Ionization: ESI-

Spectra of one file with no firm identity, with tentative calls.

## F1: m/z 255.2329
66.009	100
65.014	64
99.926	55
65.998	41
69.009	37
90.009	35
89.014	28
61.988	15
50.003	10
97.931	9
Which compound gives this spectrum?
Tentative composition C16H31O2-. Much of the strong signal is not assigned to this ion.

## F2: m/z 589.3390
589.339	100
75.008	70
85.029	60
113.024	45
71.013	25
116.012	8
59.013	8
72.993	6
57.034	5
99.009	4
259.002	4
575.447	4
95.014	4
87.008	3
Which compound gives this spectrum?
Candidate ion formulas, none certain: C33H49O9- (86% of fragment height). If right, neutral C33H50O9, [M-H]-. Under C33H49O9-: fragments: 113.024 C5H5O3-, 99.009 C4H3O3-, 95.014 C5H3O2-, 87.008 C3H3O3-, 85.029 C4H5O2-, 75.008 C2H3O3-, 72.993 C2HO3-, 71.013 C3H3O2-, 59.013 C2H3O2-, 57.034 C3H5O-.

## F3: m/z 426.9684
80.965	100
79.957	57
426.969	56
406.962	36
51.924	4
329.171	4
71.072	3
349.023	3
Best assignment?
Reads as inorganic or metal-containing ion.

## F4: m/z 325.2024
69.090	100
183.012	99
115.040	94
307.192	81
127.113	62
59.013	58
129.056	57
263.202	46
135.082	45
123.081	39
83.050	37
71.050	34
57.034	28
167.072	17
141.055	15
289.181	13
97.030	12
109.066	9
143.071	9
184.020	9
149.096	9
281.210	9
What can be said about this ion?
Likely formula C18H30O5 ([M-H]-, ion C18H29O5-).
Peaks: m/z 57.034 C3H5O-; m/z 59.013 C2H3O2-; m/z 71.050 C4H7O-; m/z 83.050 C5H7O-; m/z 97.030 C5H5O2-; m/z 109.066 C7H9O-; m/z 115.040 C5H7O3-; m/z 123.081 C8H11O-; m/z 127.113 C8H15O- (C10H14O4 lost); m/z 129.056 C6H9O3- (C12H20O2 lost); m/z 135.082 C9H11O- (C9H18O4 lost); m/z 141.055 C7H9O3- (C11H20O2 lost); m/z 143.071 C7H11O3- (C11H18O2 lost); m/z 149.096 C10H13O- (C8H16O4 lost); m/z 167.072 C9H11O3- (C9H18O2 lost); m/z 263.202 C17H27O2- (CH2O3 lost); m/z 289.181 C18H25O3- (2 H2O lost); m/z 307.192 C18H27O4- (H2O lost)

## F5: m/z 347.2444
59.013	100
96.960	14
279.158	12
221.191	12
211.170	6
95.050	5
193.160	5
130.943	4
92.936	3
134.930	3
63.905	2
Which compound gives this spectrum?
Candidate ion formulas, none certain: C18H35O6- (53% of fragment height); C19H31N4O2- (59% of fragment height). If right, neutral C18H36O6, [M-H]-. Under C18H35O6-: assigned ions: 221.191 C15H25O-, 211.170 C13H23O2-, 95.050 C6H7O-, 59.013 C2H3O2-.

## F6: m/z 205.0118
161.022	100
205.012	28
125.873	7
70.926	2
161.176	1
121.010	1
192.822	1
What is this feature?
Likely formula C8H5F3O3 ([M-H]-, ion C8H4F3O3-).
Peaks: m/z 161.022 C7H4F3O- (CO2 lost); m/z 205.012 C8H4F3O3- precursor
Chance of each structure for C8H5F3O3 [M-H]-: 2-Hydroxy-4-trifluoromethyl benzoic acid, O=C(O)c1ccc(C(F)(F)F)cc1O (46%); 2,2-difluoro-2-(3-fluoro-4-hydroxyphenyl)acetic acid, O=C(O)C(F)(F)c1ccc(O)c(F)c1 (7%); none of these (47%)

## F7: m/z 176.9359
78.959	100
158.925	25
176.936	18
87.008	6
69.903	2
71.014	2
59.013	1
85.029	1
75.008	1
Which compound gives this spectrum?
Neutral losses: H2O to 158.925, H3PO4 to 78.959.

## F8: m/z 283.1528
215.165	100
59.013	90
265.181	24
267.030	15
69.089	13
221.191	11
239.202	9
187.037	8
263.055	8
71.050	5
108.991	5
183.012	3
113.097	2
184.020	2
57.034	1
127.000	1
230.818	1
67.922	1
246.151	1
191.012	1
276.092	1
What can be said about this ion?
Fragments with one fitting formula: 71.050 C4H7O-, 59.013 C2H3O2-.

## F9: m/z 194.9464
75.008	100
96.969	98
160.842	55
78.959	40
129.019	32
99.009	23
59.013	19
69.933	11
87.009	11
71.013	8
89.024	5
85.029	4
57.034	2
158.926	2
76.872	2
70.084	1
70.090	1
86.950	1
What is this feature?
Reads as salt cluster ion (C2H5O6PK-).

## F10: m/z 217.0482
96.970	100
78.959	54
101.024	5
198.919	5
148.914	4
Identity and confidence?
Reads as inorganic or metal-containing ion.

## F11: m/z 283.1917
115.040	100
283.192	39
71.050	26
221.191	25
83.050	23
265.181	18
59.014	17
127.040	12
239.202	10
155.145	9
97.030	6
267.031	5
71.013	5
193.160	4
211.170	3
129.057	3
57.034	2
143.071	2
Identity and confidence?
A weak lead: FA 16:2;O2, C16H28O4, [M-H]-.
Peaks: m/z 59.014 C2H3O2-; m/z 71.013 C3H3O2-; m/z 71.050 C4H7O-; m/z 83.050 C5H7O-; m/z 97.030 C5H5O2- (C11H22O2 lost); m/z 115.040 C5H7O3- (C11H20O lost); m/z 127.040 C6H7O3- (C10H20O lost); m/z 155.145 C10H19O- (C6H8O3 lost); m/z 221.191 C15H25O- (CH2O3 lost); m/z 239.202 C15H27O2- (CO2 lost); m/z 265.181 C16H25O3- (H2O lost); m/z 283.192 C16H27O4- precursor

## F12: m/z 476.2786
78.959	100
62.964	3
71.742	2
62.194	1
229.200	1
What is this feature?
Tentative composition C23H43NO7P-.
Peaks: m/z 78.959 O3P-

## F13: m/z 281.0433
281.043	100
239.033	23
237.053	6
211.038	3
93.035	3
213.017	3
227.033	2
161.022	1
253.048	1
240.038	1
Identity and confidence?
Likely formula C14H9F3O3 ([M-H]-, ion C14H8F3O3-).
Peaks: m/z 93.035 C6H5O- (C8H3F3O2 lost); m/z 161.022 C7H4F3O- (C7H4O2 lost); m/z 211.038 C11H6F3O- (C3H2O2 lost); m/z 213.017 C10H4F3O2- (C4H4O lost); m/z 227.033 C11H6F3O2- (C3H2O lost); m/z 237.053 C13H8F3O- (CO2 lost); m/z 239.033 C12H6F3O2- (C2H2O lost); m/z 253.048 C13H8F3O2- (CO lost); m/z 281.043 C14H8F3O3- precursor

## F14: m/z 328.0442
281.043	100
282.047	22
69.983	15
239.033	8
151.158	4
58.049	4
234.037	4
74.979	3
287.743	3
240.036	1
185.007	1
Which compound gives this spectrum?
Tentatively Nitisinone, O=C1CCCC(=O)C1C(=O)c1ccc(C(F)(F)F)cc1[N+](=O)[O-] (C14H10F3NO5, [M-H]-).

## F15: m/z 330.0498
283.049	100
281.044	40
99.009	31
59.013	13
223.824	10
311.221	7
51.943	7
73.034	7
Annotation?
Fragments with one fitting formula: 99.009 C4H3O3-, 59.013 C2H3O2-.

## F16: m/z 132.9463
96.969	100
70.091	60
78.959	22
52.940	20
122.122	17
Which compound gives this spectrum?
Reads as inorganic or metal-containing ion.

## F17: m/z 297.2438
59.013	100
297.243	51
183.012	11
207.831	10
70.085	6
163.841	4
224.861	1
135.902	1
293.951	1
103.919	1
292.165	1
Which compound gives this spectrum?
Likely formula C18H34O3 ([M-H]-, ion C18H33O3-).
Peaks: m/z 59.013 C2H3O2-; m/z 297.243 C18H33O3- precursor

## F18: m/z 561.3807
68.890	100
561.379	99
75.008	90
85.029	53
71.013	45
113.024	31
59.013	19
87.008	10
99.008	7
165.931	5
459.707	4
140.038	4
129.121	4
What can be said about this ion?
Likely formula C33H54O7 ([M-H]-, ion C33H53O7-). Class: Steroids and steroid derivatives.
Peaks: m/z 59.013 C2H3O2-; m/z 71.013 C3H3O2-; m/z 75.008 C2H3O3-; m/z 85.029 C4H5O2-; m/z 87.008 C3H3O3-; m/z 99.008 C4H3O3-; m/z 113.024 C5H5O3-; m/z 561.379 C33H53O7- precursor
Chance of each structure for C33H54O7 [M-H]-: Cholesterol glucosiduronate, CC(C)CCCC(C)C1CCC2C3CC=C4CC(OC5OC(C(=O)O)C(O)C(O)C5O)CCC4(C)C3CCC12C (36%); none of these (64%)

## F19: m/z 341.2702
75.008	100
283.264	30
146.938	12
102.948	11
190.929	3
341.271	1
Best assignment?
Likely FAHFA 18:0/2:0, CCCCCCCCCCCCCCCCCC(=O)OCC(=O)O or a close isomer (C20H38O4, [M-H]-).
Peaks: m/z 75.008 C2H3O3-; m/z 283.264 C18H35O2- (C2H2O2 lost); m/z 341.271 C20H37O4- precursor
Chance of each structure for C20H38O4 [M-H]-: FAHFA 18:0/2:0, CCCCCCCCCCCCCCCCCC(=O)OCC(=O)O (38%); none of these (62%)

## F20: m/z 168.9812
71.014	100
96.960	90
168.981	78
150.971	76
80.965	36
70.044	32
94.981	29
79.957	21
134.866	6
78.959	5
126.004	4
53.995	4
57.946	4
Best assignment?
[M-H]- of C3H6O6S, probably 3-sulfolactic acid, O=C(O)C(O)CS(=O)(=O)O.
Peaks: m/z 71.014 C3H3O2- (H2O4S lost); m/z 80.965 HO3S- (C3H4O3 lost); m/z 94.981 CH3O3S- (C2H2O3 lost); m/z 96.960 HO4S- (C3H4O2 lost); m/z 150.971 C3H3O5S- (H2O lost); m/z 168.981 C3H5O6S- precursor
Chance of each structure for C3H6O6S [M-H]-: 3-sulfolactic acid, O=C(O)C(O)CS(=O)(=O)O (73%); none of these (27%)

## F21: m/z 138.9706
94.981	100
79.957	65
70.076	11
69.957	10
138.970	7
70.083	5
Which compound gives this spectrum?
Tentatively Sulfoacetic acid, O=C(O)CS(=O)(=O)O (C2H4O5S, [M-H]-). Class: Organic sulfonic acids and derivatives.
Peaks: m/z 94.981 CH3O3S- (CO2 lost); m/z 138.970 C2H3O5S- precursor
Chance of each structure for C2H4O5S [M-H]-: Sulfoacetic acid, O=C(O)CS(=O)(=O)O (60%); carboxy methanesulfonate, CS(=O)(=O)OC(=O)O (7%); none of these (33%)

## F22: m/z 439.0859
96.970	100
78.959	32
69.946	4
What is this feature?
Tentative composition C12H24O15P-.
Peaks: m/z 78.959 O3P-; m/z 96.970 H2O4P-
Chance of each structure for C11H23O13P [M+HCOO]-: O=P(O)(O)OC1C(CO)OC(OC(CO)C(O)C(O)CO)C(O)C1O (14%); O=P(O)(O)OCC(OC1OC(CO)C(O)C(O)C1O)C(O)C(O)CO (4%); none of these (82%)
